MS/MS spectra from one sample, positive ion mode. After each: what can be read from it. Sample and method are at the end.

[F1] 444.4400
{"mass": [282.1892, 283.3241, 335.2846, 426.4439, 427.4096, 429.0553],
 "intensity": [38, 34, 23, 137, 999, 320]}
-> Tentative composition C27H58NO3+. tR 52.4 min.

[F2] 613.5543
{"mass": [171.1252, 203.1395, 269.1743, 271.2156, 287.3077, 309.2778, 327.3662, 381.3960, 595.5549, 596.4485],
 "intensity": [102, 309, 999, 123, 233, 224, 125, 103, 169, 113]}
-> Tentative composition C41H73O3+. A better scan would help confirm this. Much of the strong signal is not assigned to this ion. tR 52.4 min.

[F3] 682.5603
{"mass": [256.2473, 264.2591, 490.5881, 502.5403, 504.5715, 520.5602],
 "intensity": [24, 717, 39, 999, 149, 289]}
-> Composition C40H76NO7+; not identified further. A better scan would help confirm this. tR 52.5 min.

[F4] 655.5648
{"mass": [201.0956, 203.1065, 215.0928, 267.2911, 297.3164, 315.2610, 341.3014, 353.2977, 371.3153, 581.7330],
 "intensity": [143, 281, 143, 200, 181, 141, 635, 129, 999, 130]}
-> Tentative composition C43H75O4+. tR 52.6 min.

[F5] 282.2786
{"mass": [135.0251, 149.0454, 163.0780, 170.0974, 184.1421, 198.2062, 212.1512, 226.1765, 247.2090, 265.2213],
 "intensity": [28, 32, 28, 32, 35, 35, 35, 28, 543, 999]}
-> Composition C18H36NO+; not identified further. A better scan would help confirm this. Much of the strong signal is not assigned to this ion. tR 52.6 min.

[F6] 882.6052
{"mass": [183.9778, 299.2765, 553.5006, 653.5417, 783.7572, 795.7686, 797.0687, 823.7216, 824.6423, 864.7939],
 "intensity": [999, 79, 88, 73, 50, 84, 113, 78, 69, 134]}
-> Tentative composition C45H89NO13P+. Another ion of the same compound would help confirm this. tR 52.6 min.

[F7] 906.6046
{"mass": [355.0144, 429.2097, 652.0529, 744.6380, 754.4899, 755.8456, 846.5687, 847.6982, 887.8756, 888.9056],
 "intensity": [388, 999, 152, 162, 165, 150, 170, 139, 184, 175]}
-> Tentative composition C47H89NO13P+. A better scan would help confirm this. tR 52.6 min.

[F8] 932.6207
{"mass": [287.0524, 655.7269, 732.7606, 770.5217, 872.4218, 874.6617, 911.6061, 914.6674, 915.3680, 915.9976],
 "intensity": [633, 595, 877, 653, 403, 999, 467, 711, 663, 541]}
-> Tentative composition C49H91NO13P+. A better scan would help confirm this. Much of the strong signal is not assigned to this ion. tR 52.7 min.

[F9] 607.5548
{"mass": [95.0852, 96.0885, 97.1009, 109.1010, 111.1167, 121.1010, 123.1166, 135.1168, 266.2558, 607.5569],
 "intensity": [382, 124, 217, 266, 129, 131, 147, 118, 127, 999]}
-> Tentative composition C39H73O4+. tR 52.7 min.

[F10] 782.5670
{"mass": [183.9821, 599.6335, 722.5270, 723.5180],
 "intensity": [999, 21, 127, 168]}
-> Tentative composition C44H81NO8P+. Much of the strong signal is not assigned to this ion. tR 52.7 min.

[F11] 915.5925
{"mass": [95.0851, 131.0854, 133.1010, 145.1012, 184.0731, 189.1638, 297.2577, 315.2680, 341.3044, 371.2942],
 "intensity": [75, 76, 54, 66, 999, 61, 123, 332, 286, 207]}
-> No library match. No formula scored well. Fragments with one fitting formula: 145.1012 C11H13+, 133.1010 C10H13+, 131.0854 C10H11+, 95.0851 C7H11+. tR 52.7 min.

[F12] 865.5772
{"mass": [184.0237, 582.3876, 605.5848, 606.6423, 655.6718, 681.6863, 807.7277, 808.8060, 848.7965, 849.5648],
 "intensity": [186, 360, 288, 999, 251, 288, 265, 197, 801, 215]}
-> Tentative composition C45H86O13P+. Another ion of the same compound would help confirm this. Much of the strong signal is not assigned to this ion. tR 52.8 min.

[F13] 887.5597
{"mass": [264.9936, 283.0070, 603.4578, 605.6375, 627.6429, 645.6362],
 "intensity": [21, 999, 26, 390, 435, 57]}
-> Likely formula C45H85O13P ([M+Na]+, ion C45H85NaO13P+). A better scan would help confirm this. Estimated probability 0.75. tR 52.9 min.

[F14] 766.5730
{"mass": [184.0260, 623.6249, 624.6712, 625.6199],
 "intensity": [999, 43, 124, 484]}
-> Tentative composition C44H81NO7P+. A better scan would help confirm this. Much of the strong signal is not assigned to this ion. tR 53.2 min.

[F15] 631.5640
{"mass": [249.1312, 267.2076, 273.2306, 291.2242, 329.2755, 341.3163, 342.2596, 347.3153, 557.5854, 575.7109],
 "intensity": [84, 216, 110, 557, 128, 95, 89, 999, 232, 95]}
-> Tentative composition C41H75O4+. A better scan would help confirm this. tR 53.3 min.

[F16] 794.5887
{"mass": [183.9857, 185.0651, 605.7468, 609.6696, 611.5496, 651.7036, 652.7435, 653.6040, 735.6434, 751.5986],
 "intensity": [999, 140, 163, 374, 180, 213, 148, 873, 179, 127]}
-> Tentative composition C42H85NO10P+. tR 53.4 min.

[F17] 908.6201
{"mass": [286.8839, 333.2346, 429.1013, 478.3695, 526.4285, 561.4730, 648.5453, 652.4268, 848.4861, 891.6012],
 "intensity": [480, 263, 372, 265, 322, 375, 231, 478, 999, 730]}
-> Tentative composition C47H91NO13P+. A better scan would help confirm this. tR 53.4 min.

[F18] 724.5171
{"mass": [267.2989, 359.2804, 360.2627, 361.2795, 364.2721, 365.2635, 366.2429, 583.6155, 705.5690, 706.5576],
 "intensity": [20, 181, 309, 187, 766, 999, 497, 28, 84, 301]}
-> Tentative composition C41H73NO7P+. What was isolated is the M+2 isotope of that ion. tR 53.5 min.

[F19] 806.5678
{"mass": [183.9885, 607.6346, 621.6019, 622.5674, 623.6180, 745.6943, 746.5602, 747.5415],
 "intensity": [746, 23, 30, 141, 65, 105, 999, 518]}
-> Tentative composition C46H81NO8P+. tR 53.5 min.

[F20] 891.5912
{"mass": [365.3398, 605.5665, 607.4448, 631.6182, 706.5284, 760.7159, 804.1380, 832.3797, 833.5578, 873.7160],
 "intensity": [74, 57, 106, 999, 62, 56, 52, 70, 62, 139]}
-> Tentative composition C47H88O13P+. Another ion of the same compound would help confirm this. Estimated probability 0.59. tR 53.6 min.
Peaks:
  m/z 631.6182 C46H79+
  m/z 365.3398 C24H45O2+

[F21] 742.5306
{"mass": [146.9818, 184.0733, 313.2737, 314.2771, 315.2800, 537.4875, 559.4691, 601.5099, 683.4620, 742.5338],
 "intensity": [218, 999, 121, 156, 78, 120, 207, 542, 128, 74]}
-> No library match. Tentative formulas, best first: C39H78NNaO8P+ (89% of fragment height). tR 53.7 min.

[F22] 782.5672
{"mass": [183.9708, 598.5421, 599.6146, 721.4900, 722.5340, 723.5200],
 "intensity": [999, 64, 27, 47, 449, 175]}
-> Tentative composition C44H81NO8P+. A better scan would help confirm this. Much of the strong signal is not assigned to this ion. tR 53.8 min.

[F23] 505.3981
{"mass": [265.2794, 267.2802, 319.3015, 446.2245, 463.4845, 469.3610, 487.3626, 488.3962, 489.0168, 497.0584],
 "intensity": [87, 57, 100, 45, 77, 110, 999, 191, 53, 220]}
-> Tentative composition C30H53N2O4+. A better scan would help confirm this. tR 53.8 min.

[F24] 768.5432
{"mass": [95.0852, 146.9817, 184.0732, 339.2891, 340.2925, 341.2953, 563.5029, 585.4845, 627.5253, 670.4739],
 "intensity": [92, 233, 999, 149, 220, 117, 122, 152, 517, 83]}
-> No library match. No formula scored well. Neutral losses: C2H8NO4P to 627.5253. Fragments with one fitting formula: 95.0852 C7H11+. tR 54.1 min.

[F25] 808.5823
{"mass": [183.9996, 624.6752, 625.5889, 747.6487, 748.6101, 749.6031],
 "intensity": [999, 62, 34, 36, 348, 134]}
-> Tentative composition C46H83NO8P+. Estimated probability 0.61. tR 54.4 min.
Peaks:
  m/z 183.9996 C3H7NO6P+

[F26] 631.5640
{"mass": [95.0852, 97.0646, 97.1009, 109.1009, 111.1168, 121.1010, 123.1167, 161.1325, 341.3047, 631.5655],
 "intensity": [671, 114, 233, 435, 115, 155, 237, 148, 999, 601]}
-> Likely formula C41H76O5 ([M+H-H2O]+, ion C41H75O4+). Class: Glycerolipids. Estimated probability 0.91. tR 54.4 min.
Peaks:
  m/z 631.5655 C41H75O4+ precursor
  m/z 341.3047 C21H41O3+
  m/z 161.1325 C12H17+
  m/z 123.1167 C9H15+
  m/z 121.1010 C9H13+
  m/z 111.1168 C8H15+
  m/z 109.1009 C8H13+
  m/z 97.1009 C7H13+
  m/z 97.0646 C6H9O+
  m/z 95.0852 C7H11+

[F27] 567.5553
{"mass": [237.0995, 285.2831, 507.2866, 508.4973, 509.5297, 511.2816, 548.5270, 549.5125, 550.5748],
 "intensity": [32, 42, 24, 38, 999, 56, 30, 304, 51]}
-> Reads as inorganic or metal-containing ion. A better scan would help confirm this. Estimated probability 0.78. tR 54.4 min.

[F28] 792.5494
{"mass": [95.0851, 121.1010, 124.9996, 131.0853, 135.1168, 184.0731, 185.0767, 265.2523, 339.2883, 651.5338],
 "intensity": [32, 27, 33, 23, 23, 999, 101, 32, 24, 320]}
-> Tentative composition C45H79NO8P+. Class: Glycerophospholipids. Estimated probability 0.85. tR 54.6 min.
Peaks:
  m/z 651.5338 C43H71O4+
  m/z 184.0731 C5H15NO4P+

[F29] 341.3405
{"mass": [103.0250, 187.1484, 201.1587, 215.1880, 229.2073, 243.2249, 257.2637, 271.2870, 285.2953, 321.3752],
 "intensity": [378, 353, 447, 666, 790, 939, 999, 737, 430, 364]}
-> Composition C22H45O2+; not identified further. A better scan would help confirm this. Much of the strong signal is not assigned to this ion. tR 54.7 min.

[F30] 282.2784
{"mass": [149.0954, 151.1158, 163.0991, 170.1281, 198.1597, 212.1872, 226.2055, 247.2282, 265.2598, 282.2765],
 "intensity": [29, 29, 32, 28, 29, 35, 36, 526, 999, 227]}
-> Tentative composition C18H36NO+. Much of the strong signal is not assigned to this ion. tR 54.7 min.

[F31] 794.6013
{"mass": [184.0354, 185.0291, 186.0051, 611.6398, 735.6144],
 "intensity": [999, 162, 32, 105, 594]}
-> Composition C46H85NO7P+; not identified further. A better scan would help confirm this. tR 54.9 min.

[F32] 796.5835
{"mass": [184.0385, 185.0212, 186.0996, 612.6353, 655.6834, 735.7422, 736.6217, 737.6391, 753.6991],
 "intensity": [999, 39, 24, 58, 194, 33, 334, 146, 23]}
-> Tentative composition C45H83NO8P+. tR 55.0 min.
Peaks:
  m/z 184.0385 C11H6NO2+

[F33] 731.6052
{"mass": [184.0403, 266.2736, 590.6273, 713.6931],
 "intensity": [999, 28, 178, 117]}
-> Tentative composition C41H84N2O6P+. Class: Organic phosphoric acids and derivatives. A better scan would help confirm this. Estimated probability 0.84. tR 55.1 min.

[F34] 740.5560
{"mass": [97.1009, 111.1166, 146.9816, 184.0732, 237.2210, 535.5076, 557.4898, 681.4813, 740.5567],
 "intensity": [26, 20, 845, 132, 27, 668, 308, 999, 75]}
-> Tentatively the lipid PC O-32:1 (C40H80NO7P, [M+Na]+). Estimated probability 0.55. tR 55.2 min.
Peaks:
  m/z 740.5567 C40H80NNaO7P+ precursor
  m/z 681.4813 C37H71NaO7P+ (C3H9N lost)
  m/z 146.9816 C2H5NaO4P+

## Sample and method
Source: Homo sapiens
Mass spectrometer: LTQ Orbitrap Velos
Method: lipidomics, positive mode
Treatment: MERS-CoV expressing RFP infection
Material: Calu-3 2B4 cells
Time: 3 hours
Dataset: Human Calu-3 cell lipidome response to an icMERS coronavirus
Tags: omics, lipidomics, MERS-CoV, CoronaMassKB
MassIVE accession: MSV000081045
